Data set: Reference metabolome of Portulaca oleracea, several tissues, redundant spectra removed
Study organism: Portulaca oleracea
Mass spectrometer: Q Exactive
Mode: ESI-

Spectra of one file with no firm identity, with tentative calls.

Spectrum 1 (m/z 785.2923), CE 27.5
59.0125, 4.8
71.0126, 3.6
109.0282, 7.1
159.0444, 7.6 = C10H7O2-
214.0504, 9.8 = C12H8NO3-
267.0665, 11.7 = C16H11O4-
268.0723, 4.3
281.0820, 7.3 = C17H13O4-
282.0895, 6.9
283.0970, 13.9 = C17H15O4-
285.0414, 3.8
297.1132, 4.3 = C18H17O4-
322.1079, 4.3 = C19H16NO4-
336.1236, 9.2 = C20H18NO4-
443.1368, 4.6
444.1445, 17.4 = C26H22NO6-
445.1513, 8.5 = C23H25O9-
458.1619, 5.6 = C27H24NO6-
460.1777, 23.2 = C27H26NO6-
623.2391, 100.0 = C36H35N2O8-
624.2419, 17.7
785.2838, 4.0
Result: Best ion formula, uncertain: C42H45N2O13-. Estimated probability 0.64.

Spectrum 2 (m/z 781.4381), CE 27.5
59.0125, 15.2
71.0126, 4.5
78.9578, 5.1
80.9638, 3.4
97.0284, 7.1
99.0075, 9.3
101.0233, 3.0
125.0962, 3.5
163.1123, 7.7 = C11H15O-
181.1226, 15.3
207.1021, 44.8 = C12H15O3-
225.1127, 100.0 = C12H17O4-
226.1165, 6.6
243.1236, 11.1 = C12H19O5-
253.0927, 3.2
277.2171, 79.9 = C18H29O2-
278.2208, 8.6
443.1919, 4.1 = C21H31O10-
461.2028, 42.2 = C21H33O11-
462.2052, 3.6
721.4167, 25.2 = C39H61O12-
722.4255, 6.3
Result: Best ion formula, uncertain: C41H65O14-. Estimated probability 0.58.

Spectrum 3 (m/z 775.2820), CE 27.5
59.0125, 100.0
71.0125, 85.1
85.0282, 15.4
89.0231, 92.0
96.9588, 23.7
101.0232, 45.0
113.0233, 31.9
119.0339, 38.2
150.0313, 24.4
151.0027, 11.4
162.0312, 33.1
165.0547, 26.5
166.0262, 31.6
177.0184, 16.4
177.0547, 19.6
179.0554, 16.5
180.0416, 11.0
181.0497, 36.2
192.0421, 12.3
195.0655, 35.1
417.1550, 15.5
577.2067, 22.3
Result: By mass alone: 166.0262 C6H4N3O3-, 150.0313 C6H4N3O2-. No formula scored well. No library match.

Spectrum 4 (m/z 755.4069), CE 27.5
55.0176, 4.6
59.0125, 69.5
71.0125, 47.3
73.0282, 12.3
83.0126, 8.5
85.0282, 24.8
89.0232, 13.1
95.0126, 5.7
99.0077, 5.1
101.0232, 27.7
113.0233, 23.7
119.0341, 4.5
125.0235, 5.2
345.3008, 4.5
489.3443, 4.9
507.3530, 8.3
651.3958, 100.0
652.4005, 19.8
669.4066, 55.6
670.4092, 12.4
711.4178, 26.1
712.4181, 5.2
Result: Mass differences fit CO2 to 711.4178, C3H2O3 to 669.4066. No formula scored well. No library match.

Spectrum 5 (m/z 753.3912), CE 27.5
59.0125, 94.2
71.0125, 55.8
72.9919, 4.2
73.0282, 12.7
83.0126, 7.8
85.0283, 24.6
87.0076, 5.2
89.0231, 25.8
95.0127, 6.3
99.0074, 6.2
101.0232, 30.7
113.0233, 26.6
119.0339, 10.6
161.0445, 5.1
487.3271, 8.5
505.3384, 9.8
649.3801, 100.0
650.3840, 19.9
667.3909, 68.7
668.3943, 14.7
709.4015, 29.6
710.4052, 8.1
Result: Mass differences fit CO2 to 709.4015, C3H2O3 to 667.3909. No formula scored well. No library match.

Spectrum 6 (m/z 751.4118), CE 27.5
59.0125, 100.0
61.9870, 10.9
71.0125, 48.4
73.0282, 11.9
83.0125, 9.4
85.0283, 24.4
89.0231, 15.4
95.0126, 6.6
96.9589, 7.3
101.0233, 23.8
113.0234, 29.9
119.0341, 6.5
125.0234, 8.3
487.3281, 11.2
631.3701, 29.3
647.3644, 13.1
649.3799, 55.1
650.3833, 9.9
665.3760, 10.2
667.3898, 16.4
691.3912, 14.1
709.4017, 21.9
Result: Mass differences fit C2H2O to 709.4017, C2H4O2 to 691.3912. No formula scored well. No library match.

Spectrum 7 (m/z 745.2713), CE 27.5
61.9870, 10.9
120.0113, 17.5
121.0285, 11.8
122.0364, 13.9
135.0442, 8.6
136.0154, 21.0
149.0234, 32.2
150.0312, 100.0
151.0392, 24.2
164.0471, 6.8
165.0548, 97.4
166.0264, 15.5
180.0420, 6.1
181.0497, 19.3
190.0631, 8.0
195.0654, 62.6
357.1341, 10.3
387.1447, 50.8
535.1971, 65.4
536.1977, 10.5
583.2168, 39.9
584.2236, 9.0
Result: By mass alone: 166.0264 C6H4N3O3-, 150.0312 C6H4N3O2-, 122.0364 C5H4N3O-. No formula scored well. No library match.

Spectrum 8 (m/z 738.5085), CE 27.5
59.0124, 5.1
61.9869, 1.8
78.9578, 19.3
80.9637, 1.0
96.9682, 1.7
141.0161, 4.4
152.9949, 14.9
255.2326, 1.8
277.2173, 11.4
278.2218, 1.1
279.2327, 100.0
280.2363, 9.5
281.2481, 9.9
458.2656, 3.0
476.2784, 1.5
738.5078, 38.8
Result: No formula scored well. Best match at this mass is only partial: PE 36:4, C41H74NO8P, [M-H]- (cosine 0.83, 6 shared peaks).

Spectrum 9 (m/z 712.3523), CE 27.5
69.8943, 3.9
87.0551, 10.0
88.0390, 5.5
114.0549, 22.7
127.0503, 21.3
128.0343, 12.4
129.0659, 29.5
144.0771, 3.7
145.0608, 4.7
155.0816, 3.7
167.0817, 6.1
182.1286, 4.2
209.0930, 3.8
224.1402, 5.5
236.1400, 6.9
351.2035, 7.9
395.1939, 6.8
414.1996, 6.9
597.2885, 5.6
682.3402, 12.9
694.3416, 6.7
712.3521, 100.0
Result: Mass differences fit H2O to 694.3416. No formula scored well. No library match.

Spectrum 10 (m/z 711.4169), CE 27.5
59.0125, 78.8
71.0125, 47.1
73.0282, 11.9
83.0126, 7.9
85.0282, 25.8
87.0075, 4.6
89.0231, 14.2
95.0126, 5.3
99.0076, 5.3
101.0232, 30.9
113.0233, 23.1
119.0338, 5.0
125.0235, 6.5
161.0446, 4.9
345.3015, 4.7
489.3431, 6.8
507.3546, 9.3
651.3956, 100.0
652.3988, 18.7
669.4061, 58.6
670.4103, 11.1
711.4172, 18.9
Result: Mass differences fit C2H2O to 669.4061, C2H4O2 to 651.3956. No formula scored well. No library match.

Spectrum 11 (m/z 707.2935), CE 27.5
59.0124, 15.2
80.0492, 12.9
94.0287, 30.3
122.0601, 56.1 = C5H6N4-•
134.0601, 13.0 = C6H6N4-•
138.0549, 11.6 = C5H6N4O-•
150.0547, 12.7 = C6H6N4O-•
152.0708, 100.0 = C6H8N4O-•
293.0937, 20.4 = C17H13N2O3-
301.1202, 13.1 = C16H17N2O4-
319.1299, 45.7 = C16H19N2O5-
374.1505, 14.8 = C22H20N3O3-
518.1958, 12.1 = C30H30O8-•
550.2195, 25.3 = C29H32N3O8-
557.2395, 13.6 = C30H37O10-
599.2509, 31.1
615.2489, 13.4 = C35H37NO9-•
643.2402, 50.7 = C34H35N4O9-
675.2671, 76.0 = C35H39N4O10-
676.2676, 16.6
689.2834, 12.7 = C36H41N4O10-
707.2934, 40.9 = C36H43N4O11- (precursor)
Result: Ion C36H43N4O11-, likely [M-H]- of C36H44N4O11; structure open. Estimated probability 0.75.

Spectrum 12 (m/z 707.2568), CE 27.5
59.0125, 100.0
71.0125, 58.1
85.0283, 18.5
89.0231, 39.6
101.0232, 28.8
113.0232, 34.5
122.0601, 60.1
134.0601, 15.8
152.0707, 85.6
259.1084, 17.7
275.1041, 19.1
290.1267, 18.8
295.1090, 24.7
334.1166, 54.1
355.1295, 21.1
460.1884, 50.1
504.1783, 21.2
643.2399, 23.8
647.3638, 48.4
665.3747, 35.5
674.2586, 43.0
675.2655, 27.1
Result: Mass differences fit C8H13NO5 to 504.1783. No formula scored well. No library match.

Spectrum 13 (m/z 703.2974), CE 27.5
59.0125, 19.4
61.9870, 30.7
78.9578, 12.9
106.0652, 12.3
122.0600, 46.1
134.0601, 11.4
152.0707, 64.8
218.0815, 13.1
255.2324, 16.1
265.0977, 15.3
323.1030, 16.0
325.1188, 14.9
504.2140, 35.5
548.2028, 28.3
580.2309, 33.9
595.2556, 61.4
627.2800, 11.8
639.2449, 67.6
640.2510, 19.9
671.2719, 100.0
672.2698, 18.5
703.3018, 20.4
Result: Mass differences fit CH4O to 671.2719. No formula scored well. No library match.

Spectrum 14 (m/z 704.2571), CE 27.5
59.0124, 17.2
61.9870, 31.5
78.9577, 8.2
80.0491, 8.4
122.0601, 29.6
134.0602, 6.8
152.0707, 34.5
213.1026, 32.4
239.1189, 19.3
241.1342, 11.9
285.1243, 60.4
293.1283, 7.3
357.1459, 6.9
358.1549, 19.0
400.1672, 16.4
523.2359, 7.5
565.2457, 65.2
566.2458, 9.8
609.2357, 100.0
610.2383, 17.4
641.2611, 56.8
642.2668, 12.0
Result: No formula scored well. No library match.

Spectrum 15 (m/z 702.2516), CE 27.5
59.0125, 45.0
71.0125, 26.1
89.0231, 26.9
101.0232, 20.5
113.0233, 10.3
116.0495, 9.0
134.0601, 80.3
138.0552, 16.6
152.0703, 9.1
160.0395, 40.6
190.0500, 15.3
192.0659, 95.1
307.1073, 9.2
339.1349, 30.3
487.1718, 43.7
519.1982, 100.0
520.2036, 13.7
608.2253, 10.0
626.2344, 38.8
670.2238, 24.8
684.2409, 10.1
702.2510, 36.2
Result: Ion C33H40N3O14-, likely [M-H]- of C33H41N3O14; structure open.

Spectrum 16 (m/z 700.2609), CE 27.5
59.0126, 6.1
136.0156, 30.0
148.0520, 6.1
151.0029, 5.6
151.0391, 48.5
164.0477, 7.9
164.0710, 5.8 = C9H10NO2-
166.0262, 9.1
178.0499, 7.1
181.0500, 9.0 = C9H9O4-
219.0661, 6.7 = C12H11O4-
312.0987, 5.6
312.1249, 7.2 = C18H18NO4-
327.1234, 13.6 = C19H19O5-
341.1259, 6.4
342.1349, 18.1 = C19H20NO5-
356.1484, 12.1 = C17H24O8-•
490.1505, 11.8 = C27H24NO8-
505.1750, 7.0
520.1976, 100.0 = C29H30NO8-
521.2017, 18.2
538.2080, 13.2 = C29H32NO9-
Result: Best ion formula, uncertain: C35H42NO14-. Estimated probability 0.83.

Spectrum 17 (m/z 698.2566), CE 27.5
59.0125, 14.6
71.0125, 8.5
89.0231, 7.1
101.0232, 4.7
106.0652, 3.1
134.0601, 14.9
152.0708, 3.1
188.0707, 5.9
251.0823, 3.2
253.0982, 5.6 = C15H13N2O2-
267.1131, 4.3
279.0772, 4.0 = C16H11N2O3-
279.1136, 4.0 = C17H15N2O2-
293.0928, 6.3 = C17H13N2O3-
295.1086, 9.6 = C17H15N2O3-
307.1086, 7.9 = C18H15N2O3-
321.0883, 4.4 = C18H13N2O4-
339.0969, 3.4
638.2350, 3.5
666.2300, 100.0 = C33H36N3O12-
667.2333, 18.8
698.2557, 21.7 = C34H40N3O13- (precursor)
Result: Ion C34H40N3O13-, likely [M-H]- of C34H41N3O13; structure open. Estimated probability 0.77.

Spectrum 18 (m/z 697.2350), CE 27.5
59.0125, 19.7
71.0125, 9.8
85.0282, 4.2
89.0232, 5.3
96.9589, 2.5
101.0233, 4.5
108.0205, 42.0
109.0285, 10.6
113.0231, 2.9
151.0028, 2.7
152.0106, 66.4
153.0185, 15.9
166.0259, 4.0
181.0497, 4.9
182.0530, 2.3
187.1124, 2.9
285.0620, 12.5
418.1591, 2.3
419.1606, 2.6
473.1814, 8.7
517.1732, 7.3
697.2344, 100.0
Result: Mass differences fit C6H12O6 to 517.1732. By mass alone: 166.0259 C6H4N3O3-, 108.0205 C4H2N3O-. No formula scored well. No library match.

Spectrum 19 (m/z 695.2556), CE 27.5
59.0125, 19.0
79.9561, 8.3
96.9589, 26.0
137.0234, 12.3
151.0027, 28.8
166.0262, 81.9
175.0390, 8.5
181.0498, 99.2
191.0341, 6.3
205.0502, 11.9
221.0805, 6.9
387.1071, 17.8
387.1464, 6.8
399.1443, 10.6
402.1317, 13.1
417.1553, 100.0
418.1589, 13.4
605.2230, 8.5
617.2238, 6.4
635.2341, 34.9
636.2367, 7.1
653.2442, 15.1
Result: Ion formula C33H43O16-; adduct and structure open.

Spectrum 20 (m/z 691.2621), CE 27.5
59.0125, 2.3
94.0286, 2.3
108.0443, 2.4
122.0601, 10.4 = C5H6N4-•
136.0393, 3.4
136.0758, 9.8
138.0551, 2.6
150.0551, 10.0 = C6H6N4O-•
152.0708, 4.3
186.0915, 3.5
201.0646, 2.8
215.0814, 3.1
228.1032, 3.5
229.0978, 15.1 = C13H13N2O2-
230.1203, 8.5
245.0929, 5.0 = C13H13N2O3-
255.1140, 3.9
257.0930, 7.3 = C14H13N2O3-
273.1244, 20.5 = C15H17N2O3-
317.1142, 16.9 = C16H17N2O5-
335.1247, 100.0 = C16H19N2O6-
336.1281, 8.2
Result: Best ion formula, uncertain: C35H39N4O11-. Estimated probability 0.51.

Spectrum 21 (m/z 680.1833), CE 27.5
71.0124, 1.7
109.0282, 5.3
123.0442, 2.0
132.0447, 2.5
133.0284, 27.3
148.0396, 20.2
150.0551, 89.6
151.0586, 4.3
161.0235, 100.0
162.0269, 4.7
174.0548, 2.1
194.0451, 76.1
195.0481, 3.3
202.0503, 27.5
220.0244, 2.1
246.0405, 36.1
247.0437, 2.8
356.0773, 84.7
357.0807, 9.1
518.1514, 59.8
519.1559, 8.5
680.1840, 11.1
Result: Mass differences fit C12H20O10 to 356.0773. No formula scored well. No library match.

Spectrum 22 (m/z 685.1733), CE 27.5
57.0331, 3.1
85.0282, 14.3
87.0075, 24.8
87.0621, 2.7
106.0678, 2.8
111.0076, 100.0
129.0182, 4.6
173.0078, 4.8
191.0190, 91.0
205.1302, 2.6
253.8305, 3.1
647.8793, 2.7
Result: Formula candidates: C36H28F3N4O5S-, score 0.14. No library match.
